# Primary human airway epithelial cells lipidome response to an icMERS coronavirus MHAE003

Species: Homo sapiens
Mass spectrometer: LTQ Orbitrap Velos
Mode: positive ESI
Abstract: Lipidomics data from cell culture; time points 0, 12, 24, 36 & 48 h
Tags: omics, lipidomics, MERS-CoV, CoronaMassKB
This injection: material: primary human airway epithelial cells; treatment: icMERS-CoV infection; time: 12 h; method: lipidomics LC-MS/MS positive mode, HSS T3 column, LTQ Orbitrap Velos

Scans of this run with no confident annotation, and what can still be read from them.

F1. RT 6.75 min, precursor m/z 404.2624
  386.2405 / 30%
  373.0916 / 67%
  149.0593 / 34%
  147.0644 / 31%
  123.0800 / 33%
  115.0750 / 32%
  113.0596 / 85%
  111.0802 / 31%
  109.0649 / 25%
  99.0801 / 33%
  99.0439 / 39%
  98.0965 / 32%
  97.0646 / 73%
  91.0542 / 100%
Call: Tentative composition C20H38NO7+. (p = 0.57).
Fragment ions: 91.0542 = C7H7+; 97.0646 = C6H9O+; 98.0965 = C6H12N+; 99.0439 = C5H7O2+; 99.0801 = C6H11O+; 109.0649 = C7H9O+; 111.0802 = C7H11O+; 113.0596 = C6H9O2+; 115.0750 = C6H11O2+; 123.0800 = C8H11O+; 147.0644 = C6H11O4+; 149.0593 = C9H9O2+

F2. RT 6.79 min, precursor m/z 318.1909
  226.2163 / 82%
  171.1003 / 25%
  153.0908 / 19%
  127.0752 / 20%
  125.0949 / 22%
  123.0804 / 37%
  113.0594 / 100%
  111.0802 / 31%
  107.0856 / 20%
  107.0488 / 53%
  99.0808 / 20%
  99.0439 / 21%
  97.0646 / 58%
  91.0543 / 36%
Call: Tentative composition C15H28NO6+. The call may need more than this one scan. (p = 0.65).
Fragment ions: 91.0543 = C7H7+; 97.0646 = C6H9O+; 99.0439 = C5H7O2+; 99.0808 = C6H11O+; 107.0488 = C7H7O+; 107.0856 = C8H11+; 111.0802 = C7H11O+; 113.0594 = C6H9O2+; 123.0804 = C8H11O+; 125.0949 = C8H13O+; 127.0752 = C7H11O2+; 153.0908 = C9H13O2+; 171.1003 = C9H15O3+

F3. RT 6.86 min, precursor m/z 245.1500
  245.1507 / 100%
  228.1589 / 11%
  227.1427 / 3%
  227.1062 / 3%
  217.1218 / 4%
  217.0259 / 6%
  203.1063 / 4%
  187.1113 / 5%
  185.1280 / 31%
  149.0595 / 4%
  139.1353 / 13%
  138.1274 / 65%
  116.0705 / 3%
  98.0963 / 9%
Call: Likely formula C11H20N2O4 ([M+H]+, ion C11H21N2O4+). (p = 0.81).
Fragment ions: 98.0963 = C6H12N+; 116.0705 = C5H10NO2+; 138.1274 = C9H16N+; 149.0595 = C9H9O2+ (loss of C2H12N2O2); 185.1280 = C9H17N2O2+ (loss of C2H4O2); 245.1507 = C11H21N2O4+ precursor

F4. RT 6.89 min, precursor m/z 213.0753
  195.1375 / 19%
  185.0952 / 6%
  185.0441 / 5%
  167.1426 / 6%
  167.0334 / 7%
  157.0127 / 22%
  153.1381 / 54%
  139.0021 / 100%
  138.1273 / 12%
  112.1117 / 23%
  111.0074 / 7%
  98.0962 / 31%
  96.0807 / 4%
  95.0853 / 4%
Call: Tentative composition C10H13O5+. A better scan would help confirm this.

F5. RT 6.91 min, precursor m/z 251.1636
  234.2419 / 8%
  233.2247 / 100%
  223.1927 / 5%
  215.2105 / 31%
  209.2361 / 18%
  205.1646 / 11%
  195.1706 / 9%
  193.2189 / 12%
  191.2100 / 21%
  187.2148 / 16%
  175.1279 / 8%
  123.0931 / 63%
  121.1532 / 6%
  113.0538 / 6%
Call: The ion is C15H23O3+. A better scan would help confirm this. Much of the strong signal is not assigned to this ion.

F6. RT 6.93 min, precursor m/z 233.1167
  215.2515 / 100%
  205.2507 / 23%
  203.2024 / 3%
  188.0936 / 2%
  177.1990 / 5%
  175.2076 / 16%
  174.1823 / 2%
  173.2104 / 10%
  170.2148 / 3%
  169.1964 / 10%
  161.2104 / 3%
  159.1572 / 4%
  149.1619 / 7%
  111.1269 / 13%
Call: The ion is C14H17O3+. A better scan would help confirm this. Much of the strong signal is not assigned to this ion.

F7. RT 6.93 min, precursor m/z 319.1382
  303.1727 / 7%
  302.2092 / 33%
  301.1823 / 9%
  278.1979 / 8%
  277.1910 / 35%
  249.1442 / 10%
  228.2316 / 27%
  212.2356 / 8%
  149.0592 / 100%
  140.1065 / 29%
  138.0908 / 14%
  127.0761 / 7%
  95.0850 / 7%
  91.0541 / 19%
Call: Tentative composition C14H23O8+. A better scan would help confirm this.

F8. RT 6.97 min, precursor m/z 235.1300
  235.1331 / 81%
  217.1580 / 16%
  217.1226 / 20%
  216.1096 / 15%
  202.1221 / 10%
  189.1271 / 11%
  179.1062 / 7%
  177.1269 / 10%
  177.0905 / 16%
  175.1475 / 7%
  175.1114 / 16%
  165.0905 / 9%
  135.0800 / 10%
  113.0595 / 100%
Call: Tentative composition C14H19O3+. (p = 0.84).
Fragment ions: 113.0595 = C6H9O2+; 135.0800 = C9H11O+; 165.0905 = C10H13O2+ (loss of C4H6O); 175.1114 = C12H15O+ (loss of C2H4O2); 177.0905 = C11H13O2+ (loss of C3H6O); 177.1269 = C12H17O+ (loss of C2H2O2); 179.1062 = C11H15O2+ (loss of C3H4O); 189.1271 = C13H17O+ (loss of CH2O2); 217.1226 = C14H17O2+ (loss of H2O); 235.1331 = C14H19O3+ precursor

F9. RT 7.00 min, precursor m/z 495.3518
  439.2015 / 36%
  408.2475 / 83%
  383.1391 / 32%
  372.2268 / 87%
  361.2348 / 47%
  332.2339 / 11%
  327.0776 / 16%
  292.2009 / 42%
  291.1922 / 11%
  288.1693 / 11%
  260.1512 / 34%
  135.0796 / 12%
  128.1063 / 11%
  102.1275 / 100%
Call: Fragments with one fitting formula: 102.1275 C6H16N+.

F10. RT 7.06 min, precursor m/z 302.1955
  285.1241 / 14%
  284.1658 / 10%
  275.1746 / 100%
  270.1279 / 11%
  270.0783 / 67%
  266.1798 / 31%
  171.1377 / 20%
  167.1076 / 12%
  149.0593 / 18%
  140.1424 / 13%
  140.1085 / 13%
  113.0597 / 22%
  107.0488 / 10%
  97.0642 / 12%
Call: Losses from the precursor: C6H10O5 to 140.1424. Fragments with one fitting formula: 140.1424 C9H18N+.

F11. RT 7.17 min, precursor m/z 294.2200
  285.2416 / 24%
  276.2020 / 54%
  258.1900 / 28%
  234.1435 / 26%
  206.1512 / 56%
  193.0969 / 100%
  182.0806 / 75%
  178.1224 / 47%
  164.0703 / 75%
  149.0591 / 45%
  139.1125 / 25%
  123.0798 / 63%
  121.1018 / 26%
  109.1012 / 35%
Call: Fragments with one fitting formula: 139.1125 C9H15O+, 121.1018 C9H13+, 109.1012 C8H13+.

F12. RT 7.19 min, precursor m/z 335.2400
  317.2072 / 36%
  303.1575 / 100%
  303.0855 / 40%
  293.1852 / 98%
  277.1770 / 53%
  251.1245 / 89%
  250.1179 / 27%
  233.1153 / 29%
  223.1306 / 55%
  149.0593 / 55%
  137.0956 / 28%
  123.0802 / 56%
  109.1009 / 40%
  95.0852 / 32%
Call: Fragments with one fitting formula: 109.1009 C8H13+, 95.0852 C7H11+.

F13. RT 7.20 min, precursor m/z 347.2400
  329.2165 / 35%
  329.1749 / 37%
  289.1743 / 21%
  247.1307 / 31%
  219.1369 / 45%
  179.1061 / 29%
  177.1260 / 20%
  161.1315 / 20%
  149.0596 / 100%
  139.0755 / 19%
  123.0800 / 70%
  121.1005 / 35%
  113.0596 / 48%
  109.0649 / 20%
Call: Fragments with one fitting formula: 161.1315 C12H17+, 121.1005 C9H13+, 109.0649 C7H9O+. Formula candidates: C18H35O6+ (54% of fragment height).

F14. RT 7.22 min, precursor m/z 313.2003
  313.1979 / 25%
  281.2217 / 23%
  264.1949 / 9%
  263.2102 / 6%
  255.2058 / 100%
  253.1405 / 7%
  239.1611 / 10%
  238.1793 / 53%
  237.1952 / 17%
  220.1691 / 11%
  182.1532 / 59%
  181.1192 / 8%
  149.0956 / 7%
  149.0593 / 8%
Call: Tentative composition C17H29O5+. A better scan would help confirm this.

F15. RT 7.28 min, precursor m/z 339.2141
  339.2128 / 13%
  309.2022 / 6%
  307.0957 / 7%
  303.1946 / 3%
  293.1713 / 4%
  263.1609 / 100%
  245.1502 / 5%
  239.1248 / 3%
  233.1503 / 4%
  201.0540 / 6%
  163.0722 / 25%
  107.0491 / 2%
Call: Formula candidates: C17H32NaO5+ (81% of fragment height).

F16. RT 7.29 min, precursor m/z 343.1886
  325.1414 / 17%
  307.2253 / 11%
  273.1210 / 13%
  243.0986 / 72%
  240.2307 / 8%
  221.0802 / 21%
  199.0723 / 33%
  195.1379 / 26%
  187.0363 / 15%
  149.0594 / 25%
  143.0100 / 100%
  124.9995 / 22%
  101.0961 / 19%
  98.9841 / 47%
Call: Likely formula C14H31O7P ([M+H]+, ion C14H32O7P+). (p = 0.73).
Fragment ions: 98.9841 = H4O4P+; 101.0961 = C6H13O+; 124.9995 = C2H6O4P+; 143.0100 = C2H8O5P+; 149.0594 = C9H9O2+; 187.0363 = C4H12O6P+; 195.1379 = C12H19O2+; 199.0723 = C6H16O5P+; 243.0986 = C8H20O6P+
Possible structures for C14H31O7P [M+H]+ (probability): bis(2-butoxyethyl) 2-hydroxyethyl phosphate, CCCCOCCOP(=O)(OCCO)OCCOCCCC, p=0.06; 1-butoxyethyl bis(1-ethoxyethyl) phosphate, CCCCOC(C)OP(=O)(OC(C)OCC)OC(C)OCC, p=0.04; none of these, p=0.90

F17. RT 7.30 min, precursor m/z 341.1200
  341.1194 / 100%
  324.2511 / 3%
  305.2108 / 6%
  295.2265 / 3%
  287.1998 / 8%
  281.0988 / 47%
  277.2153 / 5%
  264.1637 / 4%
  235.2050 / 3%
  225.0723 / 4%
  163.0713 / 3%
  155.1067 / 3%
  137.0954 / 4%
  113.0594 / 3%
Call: [M+Na]+ of C14H22O8; probably Acetyltriethyl citrate, CCOC(=O)CC(CC(=O)OCC)(OC(C)=O)C(=O)OCC or a near isomer. (p = 0.82).
Fragment ions: 113.0594 = C6H9O2+; 137.0954 = C9H13O+; 155.1067 = C9H15O2+; 225.0723 = C9H14NaO5+; 281.0988 = C12H18NaO6+ (loss of C2H4O2); 341.1194 = C14H22NaO8+ precursor
Possible structures for C14H22O8 [M+Na]+ (probability): Acetyltriethyl citrate, CCOC(=O)CC(CC(=O)OCC)(OC(C)=O)C(=O)OCC, p=0.37; none of these, p=0.63

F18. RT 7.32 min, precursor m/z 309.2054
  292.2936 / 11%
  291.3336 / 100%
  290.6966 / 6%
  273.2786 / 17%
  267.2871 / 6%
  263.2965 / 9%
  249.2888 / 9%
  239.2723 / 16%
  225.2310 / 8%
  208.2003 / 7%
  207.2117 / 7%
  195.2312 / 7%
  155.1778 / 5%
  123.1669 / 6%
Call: The ion is C18H29O4+. A better scan would help confirm this. Much of the strong signal is not assigned to this ion.

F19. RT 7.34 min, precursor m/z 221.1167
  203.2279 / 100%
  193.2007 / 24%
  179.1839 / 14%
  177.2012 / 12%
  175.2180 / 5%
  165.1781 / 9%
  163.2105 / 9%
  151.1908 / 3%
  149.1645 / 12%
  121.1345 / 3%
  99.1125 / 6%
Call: The ion is C13H17O3+. A better scan would help confirm this. Much of the strong signal is not assigned to this ion.

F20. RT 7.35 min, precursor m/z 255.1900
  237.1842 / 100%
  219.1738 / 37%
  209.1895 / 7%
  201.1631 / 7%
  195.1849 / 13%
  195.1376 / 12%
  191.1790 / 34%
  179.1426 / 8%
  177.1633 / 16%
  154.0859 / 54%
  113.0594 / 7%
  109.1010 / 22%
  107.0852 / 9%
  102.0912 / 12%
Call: Fragments with one fitting formula: 109.1010 C8H13+, 107.0852 C8H11+.

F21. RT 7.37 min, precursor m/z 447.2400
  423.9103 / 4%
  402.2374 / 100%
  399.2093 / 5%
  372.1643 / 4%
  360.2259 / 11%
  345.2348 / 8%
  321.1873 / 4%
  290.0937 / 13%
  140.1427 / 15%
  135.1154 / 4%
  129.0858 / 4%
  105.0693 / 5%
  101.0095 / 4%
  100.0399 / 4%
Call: Fragments with one fitting formula: 140.1427 C9H18N+, 105.0693 C8H9+.

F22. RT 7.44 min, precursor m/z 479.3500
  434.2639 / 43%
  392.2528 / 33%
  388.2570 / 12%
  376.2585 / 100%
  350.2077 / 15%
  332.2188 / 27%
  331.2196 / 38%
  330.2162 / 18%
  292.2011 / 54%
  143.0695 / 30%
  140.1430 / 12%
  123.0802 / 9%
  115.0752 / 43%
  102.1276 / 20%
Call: Fragments with one fitting formula: 140.1430 C9H18N+, 102.1276 C6H16N+.

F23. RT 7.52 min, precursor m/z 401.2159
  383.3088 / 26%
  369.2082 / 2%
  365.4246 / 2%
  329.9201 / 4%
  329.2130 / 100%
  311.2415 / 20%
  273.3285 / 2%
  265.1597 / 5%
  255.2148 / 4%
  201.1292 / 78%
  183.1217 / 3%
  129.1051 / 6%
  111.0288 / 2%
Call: The ion is C20H33O8+. A better scan would help confirm this. Much of the strong signal is not assigned to this ion.

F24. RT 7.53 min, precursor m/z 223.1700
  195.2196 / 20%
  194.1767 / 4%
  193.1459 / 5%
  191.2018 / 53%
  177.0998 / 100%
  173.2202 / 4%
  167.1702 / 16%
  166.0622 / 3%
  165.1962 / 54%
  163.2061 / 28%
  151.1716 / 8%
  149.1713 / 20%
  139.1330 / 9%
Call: Tentative composition C14H23O2+. A better scan would help confirm this. Much of the strong signal is not assigned to this ion.

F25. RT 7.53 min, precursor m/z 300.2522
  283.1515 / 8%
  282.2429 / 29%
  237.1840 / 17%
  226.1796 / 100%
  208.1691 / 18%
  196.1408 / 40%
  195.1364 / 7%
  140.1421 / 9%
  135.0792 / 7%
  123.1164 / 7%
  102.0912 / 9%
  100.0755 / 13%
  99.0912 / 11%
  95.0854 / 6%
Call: Likely formula C17H33NO3 ([M+H]+, ion C17H34NO3+). (p = 0.73).
Fragment ions: 95.0854 = C7H11+; 100.0755 = C5H10NO+; 102.0912 = C5H12NO+; 123.1164 = C9H15+; 135.0792 = C9H11O+; 140.1421 = C9H18N+; 226.1796 = C13H24NO2+ (loss of C4H10O); 237.1840 = C15H25O2+ (loss of C2H9NO); 282.2429 = C17H32NO2+ (loss of H2O)

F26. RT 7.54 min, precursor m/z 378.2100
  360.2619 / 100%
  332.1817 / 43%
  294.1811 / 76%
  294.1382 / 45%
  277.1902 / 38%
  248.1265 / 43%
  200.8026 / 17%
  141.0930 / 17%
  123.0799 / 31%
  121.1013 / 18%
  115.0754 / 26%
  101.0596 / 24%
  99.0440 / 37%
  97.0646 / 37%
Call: Fragments with one fitting formula: 121.1013 C9H13+, 115.0754 C6H11O2+.

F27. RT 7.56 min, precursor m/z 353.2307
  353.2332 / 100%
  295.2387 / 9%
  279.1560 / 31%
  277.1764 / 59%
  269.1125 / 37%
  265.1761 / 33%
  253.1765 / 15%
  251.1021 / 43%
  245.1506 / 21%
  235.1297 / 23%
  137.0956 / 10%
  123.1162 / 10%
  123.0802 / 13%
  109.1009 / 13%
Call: Tentative composition C20H33O5+. The call may need more than this one scan.

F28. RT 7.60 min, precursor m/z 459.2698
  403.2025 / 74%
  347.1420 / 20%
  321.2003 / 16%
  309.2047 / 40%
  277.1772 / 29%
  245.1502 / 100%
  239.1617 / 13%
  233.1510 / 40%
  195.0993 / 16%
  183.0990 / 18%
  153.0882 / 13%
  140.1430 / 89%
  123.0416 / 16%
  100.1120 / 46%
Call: Fragments with one fitting formula: 140.1430 C9H18N+, 100.1120 C6H14N+.

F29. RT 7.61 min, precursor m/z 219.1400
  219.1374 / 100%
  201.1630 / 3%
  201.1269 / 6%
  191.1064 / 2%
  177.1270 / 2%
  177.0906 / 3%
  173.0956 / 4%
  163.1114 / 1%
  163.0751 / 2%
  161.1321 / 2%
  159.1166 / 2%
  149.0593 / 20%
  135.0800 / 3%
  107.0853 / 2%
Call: Likely formula C14H18O2 ([M+H]+, ion C14H19O2+). (p = 0.80).
Fragment ions: 107.0853 = C8H11+; 135.0800 = C9H11O+ (loss of C5H8O); 149.0593 = C9H9O2+ (loss of C5H10); 159.1166 = C12H15+ (loss of C2H4O2); 161.1321 = C12H17+ (loss of C2H2O2); 163.0751 = C10H11O2+ (loss of C4H8); 163.1114 = C11H15O+ (loss of C3H4O); 173.0956 = C12H13O+ (loss of C2H6O); 177.0906 = C11H13O2+ (loss of C3H6); 177.1270 = C12H17O+ (loss of C2H2O); 191.1064 = C12H15O2+ (loss of C2H4); 201.1269 = C14H17O+ (loss of H2O); 219.1374 = C14H19O2+ precursor
